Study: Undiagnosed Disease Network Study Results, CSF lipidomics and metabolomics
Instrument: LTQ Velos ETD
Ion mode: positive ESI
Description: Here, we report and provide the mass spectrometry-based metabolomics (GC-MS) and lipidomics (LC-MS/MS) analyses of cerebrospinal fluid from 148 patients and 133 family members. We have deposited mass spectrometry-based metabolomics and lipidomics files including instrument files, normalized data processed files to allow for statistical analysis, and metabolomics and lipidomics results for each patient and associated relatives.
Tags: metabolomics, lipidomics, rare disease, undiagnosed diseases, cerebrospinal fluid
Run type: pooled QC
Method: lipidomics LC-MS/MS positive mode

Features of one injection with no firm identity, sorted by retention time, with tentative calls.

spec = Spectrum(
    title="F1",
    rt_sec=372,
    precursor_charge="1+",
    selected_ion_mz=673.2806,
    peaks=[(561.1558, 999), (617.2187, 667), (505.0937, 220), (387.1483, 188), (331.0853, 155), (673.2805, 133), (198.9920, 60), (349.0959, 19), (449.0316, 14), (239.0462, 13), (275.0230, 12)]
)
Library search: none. Tentative formulas, best first: C33H46NaO13+ (score 0.51, explains 94%). If right, neutral C33H46O13, [M+Na]+. If C33H46NaO13+: main product ions: 617.2187 C29H38NaO13+, 561.1558 C25H30NaO13+, 505.0937 C21H22NaO13+, 387.1483 C14H27O12+, 331.0853 C10H19O12+. Precursor loses C4H8 to 617.2187.

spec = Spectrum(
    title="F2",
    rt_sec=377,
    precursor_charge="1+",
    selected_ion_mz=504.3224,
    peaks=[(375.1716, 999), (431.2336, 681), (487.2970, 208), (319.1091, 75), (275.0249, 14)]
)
Tentative composition C29H47NO4P+.
Peaks:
  m/z 319.1091 C17H20O4P+
  m/z 375.1716 C21H28O4P+
  m/z 431.2336 C25H36O4P+ (loss of C4H11N)
  m/z 487.2970 C29H44O4P+ (loss of NH3)
Possible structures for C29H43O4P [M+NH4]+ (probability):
  CC(C)(C)c1cc2c(c(C(C)(C)C)c1)OP(=O)(O)Oc1c(cc(C(C)(C)C)cc1C(C)(C)C)C2 0.47
  something else 0.53

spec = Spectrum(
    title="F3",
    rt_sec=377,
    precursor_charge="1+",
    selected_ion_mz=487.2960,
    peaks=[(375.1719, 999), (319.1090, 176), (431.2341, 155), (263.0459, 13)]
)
Tentatively CC(C)(C)c1cc2c(c(C(C)(C)C)c1)OP(=O)(O)Oc1c(cc(C(C)(C)C)cc1C(C)(C)C)C2 (C29H43O4P, [M+H]+). Likely class: Organic phosphoric acids and derivatives.
Peaks:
  m/z 319.1090 C17H20O4P+
  m/z 375.1719 C21H28O4P+
  m/z 431.2341 C25H36O4P+ (loss of C4H8)
Possible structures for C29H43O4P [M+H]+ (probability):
  CC(C)(C)c1cc2c(c(C(C)(C)C)c1)OP(=O)(O)Oc1c(cc(C(C)(C)C)cc1C(C)(C)C)C2 0.54
  CC(C)(C)c1ccc2c(C(C)(C)C)c1Cc1c(C(C)(C)C)ccc(c1C(C)(C)C)OP(=O)(O)O2 0.04
  COP1(=O)Oc2c(cc(C(C)(C)C)cc2C(C)(C)C)-c2cc(C(C)(C)C)cc(C(C)(C)C)c2O1 0.04
  CC(C)(C)c1cc2c(c(C(C)(C)C)c1)Cc1c(cc(C(C)(C)C)cc1C(C)(C)C)OP(=O)(O)O2 0.04
  something else 0.34

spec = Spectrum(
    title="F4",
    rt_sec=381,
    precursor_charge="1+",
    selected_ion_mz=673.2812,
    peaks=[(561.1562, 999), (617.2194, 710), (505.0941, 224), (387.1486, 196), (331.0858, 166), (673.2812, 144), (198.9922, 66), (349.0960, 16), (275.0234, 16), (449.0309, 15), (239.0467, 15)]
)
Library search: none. Tentative formulas, best first: C33H46NaO13+ (score 0.55, explains 93%). If right, neutral C33H46O13, [M+Na]+. If C33H46NaO13+: fragments: 617.2194 C29H38NaO13+, 561.1562 C25H30NaO13+, 505.0941 C21H22NaO13+, 387.1486 C14H27O12+, 331.0858 C10H19O12+. Precursor loses C4H8 to 617.2194.

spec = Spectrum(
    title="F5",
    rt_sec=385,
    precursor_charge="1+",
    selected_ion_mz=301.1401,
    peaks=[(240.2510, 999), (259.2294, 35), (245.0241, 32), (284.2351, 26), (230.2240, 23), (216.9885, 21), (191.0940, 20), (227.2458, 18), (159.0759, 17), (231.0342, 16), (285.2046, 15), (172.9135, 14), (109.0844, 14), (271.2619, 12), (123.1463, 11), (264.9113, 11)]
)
The ion is C16H22NaO4+. Another ion of the same compound would help confirm this.

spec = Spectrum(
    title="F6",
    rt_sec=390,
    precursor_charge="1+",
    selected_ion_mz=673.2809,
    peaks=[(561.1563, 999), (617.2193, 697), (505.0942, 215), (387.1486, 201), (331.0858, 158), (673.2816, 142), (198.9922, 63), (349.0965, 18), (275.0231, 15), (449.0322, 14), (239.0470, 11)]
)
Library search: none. Tentative formulas, best first: C33H46NaO13+ (score 0.55, explains 94%). If right, neutral C33H46O13, [M+Na]+. If C33H46NaO13+: peaks explained: 617.2193 C29H38NaO13+, 561.1563 C25H30NaO13+, 505.0942 C21H22NaO13+, 387.1486 C14H27O12+, 331.0858 C10H19O12+. Precursor loses C4H8 to 617.2193.

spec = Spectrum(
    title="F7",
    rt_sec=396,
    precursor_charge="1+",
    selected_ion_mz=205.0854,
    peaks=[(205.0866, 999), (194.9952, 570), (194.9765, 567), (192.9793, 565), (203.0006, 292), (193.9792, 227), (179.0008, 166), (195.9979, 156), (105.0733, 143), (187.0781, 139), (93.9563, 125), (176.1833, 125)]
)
Tentative composition C12H13O3+. A better scan would help confirm this.

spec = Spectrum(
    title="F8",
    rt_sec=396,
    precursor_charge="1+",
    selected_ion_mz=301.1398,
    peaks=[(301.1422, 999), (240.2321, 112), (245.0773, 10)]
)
Tentative composition C16H22NaO4+. Another ion of the same compound would help confirm this.

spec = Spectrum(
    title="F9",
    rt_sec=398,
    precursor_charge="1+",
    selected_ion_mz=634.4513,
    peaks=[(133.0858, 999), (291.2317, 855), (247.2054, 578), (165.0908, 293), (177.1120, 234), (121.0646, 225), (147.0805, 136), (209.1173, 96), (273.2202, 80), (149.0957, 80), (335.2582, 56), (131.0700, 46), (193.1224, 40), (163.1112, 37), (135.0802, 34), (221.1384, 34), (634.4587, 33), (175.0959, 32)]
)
Tentatively Nonoxynol-9, CCCCCCCCCc1ccc(OCCOCCOCCOCCOCCOCCOCCOCCOCCO)cc1 (C33H60O10, [M+NH4]+). Likely class: Phenol ethers.
Peaks:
  m/z 121.0646 C8H9O+
  m/z 131.0700 C6H11O3+
  m/z 133.0858 C6H13O3+
  m/z 147.0805 C10H11O+
  m/z 149.0957 C10H13O+
  m/z 165.0908 C10H13O2+
  m/z 177.1120 C8H17O4+
  m/z 193.1224 C12H17O2+
  m/z 209.1173 C12H17O3+
  m/z 247.2054 C17H27O+
  m/z 273.2202 C19H29O+
  m/z 291.2317 C19H31O2+
  m/z 335.2582 C21H35O3+
  m/z 634.4587 C33H64NO10+ precursor
Possible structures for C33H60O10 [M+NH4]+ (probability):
  Nonoxynol-9, CCCCCCCCCc1ccc(OCCOCCOCCOCCOCCOCCOCCOCCOCCO)cc1 0.52
  CCC(C)CCC(CC)c1ccc(OCCOCCOCCOCCOCCOCCOCCOCCOCCO)cc1 0.07
  CCC(C)CC(C)(CC)c1ccc(OCCOCCOCCOCCOCCOCCOCCOCCOCCO)cc1 0.06
  CCCCCCC(C)(C)c1ccc(OCCOCCOCCOCCOCCOCCOCCOCCOCCO)cc1 0.05
  something else 0.30

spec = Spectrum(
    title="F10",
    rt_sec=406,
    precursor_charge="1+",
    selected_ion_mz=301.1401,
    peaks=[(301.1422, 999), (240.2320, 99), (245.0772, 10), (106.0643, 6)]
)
Tentative composition C16H22NaO4+.

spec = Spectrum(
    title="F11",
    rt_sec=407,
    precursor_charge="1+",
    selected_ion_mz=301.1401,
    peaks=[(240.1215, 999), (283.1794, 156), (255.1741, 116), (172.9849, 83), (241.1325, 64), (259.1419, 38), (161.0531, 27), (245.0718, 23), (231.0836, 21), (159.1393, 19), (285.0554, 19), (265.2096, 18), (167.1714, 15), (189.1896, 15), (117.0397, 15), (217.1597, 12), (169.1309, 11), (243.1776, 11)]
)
The ion is C16H22NaO4+. Another ion of the same compound would help confirm this.

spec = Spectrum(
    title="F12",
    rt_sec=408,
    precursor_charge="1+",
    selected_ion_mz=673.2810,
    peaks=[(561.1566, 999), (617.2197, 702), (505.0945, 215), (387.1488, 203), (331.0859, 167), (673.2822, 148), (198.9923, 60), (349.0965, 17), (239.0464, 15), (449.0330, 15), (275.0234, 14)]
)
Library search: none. Tentative formulas, best first: C33H46NaO13+ (score 0.55, explains 94%). If right, neutral C33H46O13, [M+Na]+. If C33H46NaO13+: assigned ions: 617.2197 C29H38NaO13+, 561.1566 C25H30NaO13+, 505.0945 C21H22NaO13+, 387.1488 C14H27O12+, 331.0859 C10H19O12+. Precursor loses C4H8 to 617.2197.

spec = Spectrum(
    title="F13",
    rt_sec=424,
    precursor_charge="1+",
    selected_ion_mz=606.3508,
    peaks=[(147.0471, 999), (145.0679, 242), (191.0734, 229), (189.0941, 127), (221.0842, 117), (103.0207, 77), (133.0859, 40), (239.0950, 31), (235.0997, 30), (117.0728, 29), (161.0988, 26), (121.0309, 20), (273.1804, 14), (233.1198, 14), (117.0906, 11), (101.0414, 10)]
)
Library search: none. Tentative formulas, best first: C26H56NO12S+ (score 0.12, explains 94%).

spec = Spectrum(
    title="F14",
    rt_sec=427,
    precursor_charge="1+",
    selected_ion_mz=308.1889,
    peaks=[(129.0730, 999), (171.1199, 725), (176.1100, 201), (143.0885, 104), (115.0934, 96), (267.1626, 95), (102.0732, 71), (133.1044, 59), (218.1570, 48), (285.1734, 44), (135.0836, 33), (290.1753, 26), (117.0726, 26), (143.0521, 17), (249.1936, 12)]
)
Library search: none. Tentative formulas, best first: C14H30NO4S+ (score 0.75, explains 81%). If right, neutral C14H29NO4S, [M+H]+. If C14H30NO4S+: main product ions: 267.1626 C12H27O4S+, 218.1570 C11H24NOS+, 176.1100 C8H18NOS+, 171.1199 C10H19S+, 143.0885 C8H15S+, 133.1044 C7H17S+, 129.0730 C7H13S+.

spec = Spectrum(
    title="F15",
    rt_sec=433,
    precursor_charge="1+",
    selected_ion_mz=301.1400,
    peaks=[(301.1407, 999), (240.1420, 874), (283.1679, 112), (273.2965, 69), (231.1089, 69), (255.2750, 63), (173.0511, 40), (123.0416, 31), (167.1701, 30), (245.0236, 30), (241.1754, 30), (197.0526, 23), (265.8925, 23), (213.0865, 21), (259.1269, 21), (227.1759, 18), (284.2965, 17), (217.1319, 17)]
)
Tentative composition C16H22NaO4+. Another ion of the same compound would help confirm this.
